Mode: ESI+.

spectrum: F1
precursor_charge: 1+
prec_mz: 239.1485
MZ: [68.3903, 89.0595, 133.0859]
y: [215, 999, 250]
ann: [null, "C4H9O2+ (C6H14O4 lost)", "C6H13O3+ (C4H10O3 lost)"]
Interpretation: [M+H]+ of C10H22O6; best candidate, uncertain: pentaethylene glycol, OCCOCCOCCOCCOCCO. A better scan would help confirm this. Estimated probability 0.61. Eluted at 301 s. CE 50.
Chance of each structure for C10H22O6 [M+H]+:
- pentaethylene glycol, OCCOCCOCCOCCOCCO: 0.61
- other: 0.39

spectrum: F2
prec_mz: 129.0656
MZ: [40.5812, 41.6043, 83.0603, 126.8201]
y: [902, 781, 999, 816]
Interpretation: Best ion formula, uncertain: C5H9N2O2+. May be an in-source fragment. Some main peaks are unassigned, so the spectrum may be mixed. Eluted at 303 s. CE 50.

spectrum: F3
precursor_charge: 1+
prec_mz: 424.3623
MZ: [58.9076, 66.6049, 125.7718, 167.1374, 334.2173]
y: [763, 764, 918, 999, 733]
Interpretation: Best ion formula, uncertain: C22H50NO6+. A better scan would help confirm this. Some main peaks are unassigned, so the spectrum may be mixed. Eluted at 302 s. CE 50.

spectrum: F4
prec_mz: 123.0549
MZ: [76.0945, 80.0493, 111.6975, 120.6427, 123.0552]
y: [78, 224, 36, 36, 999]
ann: [null, "C5H6N+ (HNCO lost)", null, null, "C6H7N2O+ precursor"]
Interpretation: Ion C6H7N2O+, likely [M+H]+ of C6H6N2O; structure open. A better scan would help confirm this. Estimated probability 0.78. Eluted at 300 s. CE 50.
Chance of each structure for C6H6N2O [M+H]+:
- Nicotinamide, NC(=O)c1cccnc1: 0.39
- 4H-pyrrolo[1,2-e][1,2,5]oxadiazine, C1=NOc2cccn2C1: 0.09
- Isonicotinamide, NC(=O)c1ccncc1: 0.08
- other: 0.44

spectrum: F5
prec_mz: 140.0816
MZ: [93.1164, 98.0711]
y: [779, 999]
ann: [null, "C4H8N3+ (C2H2O lost)"]
Interpretation: Ion C6H10N3O+, likely [M+H]+ of C6H9N3O; structure open. A better scan would help confirm this. Estimated probability 0.84. Eluted at 303 s. CE 50.

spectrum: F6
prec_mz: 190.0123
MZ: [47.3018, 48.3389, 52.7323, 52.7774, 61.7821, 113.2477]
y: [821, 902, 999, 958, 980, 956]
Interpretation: Composition C5H5KN5O+; not identified further. Another ion of the same compound would help confirm this. Some main peaks are unassigned, so the spectrum may be mixed. Eluted at 301 s. CE 50.

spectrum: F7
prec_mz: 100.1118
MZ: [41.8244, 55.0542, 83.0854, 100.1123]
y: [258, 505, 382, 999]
ann: [null, "C4H7+ (C2H7N lost)", "C6H11+ (NH3 lost)", "C6H14N+ precursor"]
Interpretation: Composition C6H14N+; not identified further. Estimated probability 1.00. The spectrum may be mixed. Eluted at 300 s. CE 50.

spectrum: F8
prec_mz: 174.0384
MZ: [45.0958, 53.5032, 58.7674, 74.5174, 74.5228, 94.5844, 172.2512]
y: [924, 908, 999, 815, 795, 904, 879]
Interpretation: Composition C5H5N5NaO+; not identified further. Another ion of the same compound would help confirm this. Some main peaks are unassigned, so the spectrum may be mixed. The spectrum may be mixed. Eluted at 303 s. CE 50.

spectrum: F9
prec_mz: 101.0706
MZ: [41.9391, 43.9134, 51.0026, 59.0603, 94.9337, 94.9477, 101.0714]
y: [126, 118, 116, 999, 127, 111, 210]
ann: [null, null, null, "C2H7N2+ (C2H2O lost)", null, null, "C4H9N2O+ precursor"]
Interpretation: Best ion formula, uncertain: C4H9N2O+. Estimated probability 0.51. Eluted at 302 s. CE 50.

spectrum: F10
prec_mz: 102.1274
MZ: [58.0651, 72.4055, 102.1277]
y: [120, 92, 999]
ann: ["C3H8N+ (C3H8 lost)", null, "C6H16N+ precursor"]
Interpretation: Ion C6H16N+, likely [M+H]+ of C6H15N; structure open. A better scan would help confirm this. Estimated probability 0.78. The spectrum may be mixed. Eluted at 300 s. CE 50.
Chance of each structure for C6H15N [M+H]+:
- Triethylamine, CCN(CC)CC: 0.37
- hexylamine, CCCCCCN: 0.23
- 1,3-Dimethylbutylamine, CC(C)CC(C)N: 0.04
- other: 0.36

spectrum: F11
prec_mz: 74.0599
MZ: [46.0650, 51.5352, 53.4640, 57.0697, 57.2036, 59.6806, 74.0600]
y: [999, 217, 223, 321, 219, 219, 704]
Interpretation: Ion C3H8NO+, likely [M+H]+ of C3H7NO; structure open. The spectrum may be mixed. Eluted at 303 s. CE 50.

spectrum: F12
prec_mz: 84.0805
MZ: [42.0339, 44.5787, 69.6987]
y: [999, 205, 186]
ann: ["C2H4N+ (C3H6 lost)", null, null]
Interpretation: Composition C5H10N+; not identified further. A better scan would help confirm this. Estimated probability 0.97. Eluted at 302 s. CE 50.

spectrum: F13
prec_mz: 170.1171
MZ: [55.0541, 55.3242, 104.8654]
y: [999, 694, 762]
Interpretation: Composition C9H16NO2+; not identified further. Some main peaks are unassigned, so the spectrum may be mixed. Eluted at 300 s. CE 50.

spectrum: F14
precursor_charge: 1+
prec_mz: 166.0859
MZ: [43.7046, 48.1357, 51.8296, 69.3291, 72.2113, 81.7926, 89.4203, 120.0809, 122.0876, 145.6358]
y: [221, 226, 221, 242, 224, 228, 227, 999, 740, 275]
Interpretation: Composition C9H12NO2+; not identified further. A better scan would help confirm this. Some main peaks are unassigned, so the spectrum may be mixed. Eluted at 299 s. CE 50.

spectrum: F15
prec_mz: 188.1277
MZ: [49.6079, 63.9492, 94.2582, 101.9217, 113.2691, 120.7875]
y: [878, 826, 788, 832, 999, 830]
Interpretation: Composition C9H18NO3+; not identified further. A better scan would help confirm this. Some main peaks are unassigned, so the spectrum may be mixed. Eluted at 300 s. CE 50.

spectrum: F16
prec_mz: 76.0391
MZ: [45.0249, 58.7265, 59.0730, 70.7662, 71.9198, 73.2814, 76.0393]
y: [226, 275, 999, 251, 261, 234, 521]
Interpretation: Best ion formula, uncertain: C2H6NO2+. Some main peaks are unassigned, so the spectrum may be mixed. Eluted at 303 s. CE 50.

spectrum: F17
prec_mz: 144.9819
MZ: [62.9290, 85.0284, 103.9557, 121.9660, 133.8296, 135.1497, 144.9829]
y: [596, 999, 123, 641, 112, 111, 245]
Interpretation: Reads as inorganic or metal-containing ion. Estimated probability 0.65. The spectrum may be mixed. Eluted at 301 s. CE 50.

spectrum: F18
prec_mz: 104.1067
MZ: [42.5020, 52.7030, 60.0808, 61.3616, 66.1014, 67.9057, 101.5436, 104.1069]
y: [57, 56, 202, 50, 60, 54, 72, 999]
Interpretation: Composition C5H14NO+; not identified further. A better scan would help confirm this. Eluted at 302 s. CE 50.

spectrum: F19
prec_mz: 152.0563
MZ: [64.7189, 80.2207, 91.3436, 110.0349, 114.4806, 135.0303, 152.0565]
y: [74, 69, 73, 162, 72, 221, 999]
ann: [null, null, null, "C4H4N3O+ (CH2N2 lost)", null, "C5H3N4O+ (NH3 lost)", "C5H6N5O+ precursor"]
Interpretation: Composition C5H6N5O+; not identified further. Estimated probability 1.00. Eluted at 300 s. CE 50.

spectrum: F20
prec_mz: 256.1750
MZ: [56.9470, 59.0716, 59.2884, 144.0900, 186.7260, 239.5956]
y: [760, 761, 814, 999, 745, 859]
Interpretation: Best ion formula, uncertain: C10H26NO6+. Another ion of the same compound would help confirm this. Some main peaks are unassigned, so the spectrum may be mixed. Eluted at 304 s. CE 50.

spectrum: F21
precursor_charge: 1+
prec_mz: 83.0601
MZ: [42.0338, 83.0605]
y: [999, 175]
ann: ["C2H4N+ (C2H3N lost)", "C4H7N2+ precursor"]
Interpretation: Composition C4H7N2+; not identified further. A better scan would help confirm this. Estimated probability 0.98. Eluted at 300 s. CE 50.

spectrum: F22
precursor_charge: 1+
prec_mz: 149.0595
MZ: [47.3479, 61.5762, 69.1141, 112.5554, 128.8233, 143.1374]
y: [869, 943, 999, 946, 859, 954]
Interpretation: Composition C9H9O2+; not identified further. A better scan would help confirm this. Some main peaks are unassigned, so the spectrum may be mixed. Eluted at 304 s. CE 50.

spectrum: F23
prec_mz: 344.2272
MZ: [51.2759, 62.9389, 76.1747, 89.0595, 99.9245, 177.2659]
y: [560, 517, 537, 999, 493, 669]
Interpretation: [M+NH4]+ of C14H30O8; best candidate, uncertain: heptaethylene glycol, OCCOCCOCCOCCOCCOCCOCCO. Some main peaks are unassigned, so the spectrum may be mixed. Eluted at 299 s. CE 50.

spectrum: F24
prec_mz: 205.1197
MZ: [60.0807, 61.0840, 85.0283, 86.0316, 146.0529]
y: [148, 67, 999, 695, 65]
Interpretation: No confident formula. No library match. The spectrum may be mixed. Eluted at 303 s. CE 50.

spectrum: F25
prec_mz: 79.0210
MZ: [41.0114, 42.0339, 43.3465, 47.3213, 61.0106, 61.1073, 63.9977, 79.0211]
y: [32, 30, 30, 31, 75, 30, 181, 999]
ann: [null, null, null, null, "C2H5S+ (H2O lost)", null, null, "C2H7OS+ precursor"]
Interpretation: [M+H]+ of C2H6OS, probably Dimethyl sulfoxide, C[S+](C)[O-]. Estimated probability 0.88. Eluted at 304 s. CE 50.
Chance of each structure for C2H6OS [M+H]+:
- Dimethyl sulfoxide, C[S+](C)[O-]: 0.88
- other: 0.12

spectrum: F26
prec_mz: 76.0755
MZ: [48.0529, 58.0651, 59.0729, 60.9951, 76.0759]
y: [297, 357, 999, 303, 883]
ann: [null, "C3H8N+ (H2O lost)", null, null, "C3H10NO+ precursor"]
Interpretation: Tentatively Trimethylamine N-oxide, C[N+](C)(C)[O-] or a related isomer (C3H9NO, [M+H]+). Estimated probability 0.65. The spectrum may be mixed. Eluted at 304 s. CE 50.
Chance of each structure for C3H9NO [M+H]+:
- Trimethylamine N-oxide, C[N+](C)(C)[O-]: 0.45
- other: 0.55

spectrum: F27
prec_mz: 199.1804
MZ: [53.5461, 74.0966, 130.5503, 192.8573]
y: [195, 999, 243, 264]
ann: [null, "C4H12N+ (C7H11NO lost)", null, null]
Interpretation: Ion C11H23N2O+, likely [M+H]+ of C11H22N2O; structure open. A better scan would help confirm this. Estimated probability 0.83. Eluted at 304 s. CE 50.
Chance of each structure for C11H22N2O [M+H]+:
- 3-cyclohexyl-1,1-diethylurea, CCN(CC)C(=O)NC1CCCCC1: 0.24
- other: 0.76

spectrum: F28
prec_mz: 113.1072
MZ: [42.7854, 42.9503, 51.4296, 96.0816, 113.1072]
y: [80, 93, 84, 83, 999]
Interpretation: Composition C6H13N2+; not identified further. A better scan would help confirm this. Eluted at 304 s. CE 50.

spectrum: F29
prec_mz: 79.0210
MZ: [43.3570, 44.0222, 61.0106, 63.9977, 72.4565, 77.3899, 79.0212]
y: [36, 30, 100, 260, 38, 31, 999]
ann: [null, null, "C2H5S+ (H2O lost)", null, null, null, "C2H7OS+ precursor"]
Interpretation: Best ion formula, uncertain: C2H7OS+. Estimated probability 0.64. Eluted at 300 s. CE 50.
Chance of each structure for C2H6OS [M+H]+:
- Dimethyl sulfoxide, C[S+](C)[O-]: 0.37
- other: 0.63

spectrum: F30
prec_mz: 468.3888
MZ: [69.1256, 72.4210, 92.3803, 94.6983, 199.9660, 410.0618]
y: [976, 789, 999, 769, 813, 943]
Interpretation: Best ion formula, uncertain: C24H54NO7+. A better scan would help confirm this. Some main peaks are unassigned, so the spectrum may be mixed. Eluted at 305 s. CE 50.

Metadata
Organism or sample type: Homo sapiens (uninfected)
Acquired on: Thermo Orbitrap Exploris 240
This injection: time: 12 h; material: red blood cells; health: uninfected; treatment: vehicle (DMSO); chromatography: HILIC; Atlantis Premier BEH Z-HILIC (100 x 2.1mm, 1.7um)
Title: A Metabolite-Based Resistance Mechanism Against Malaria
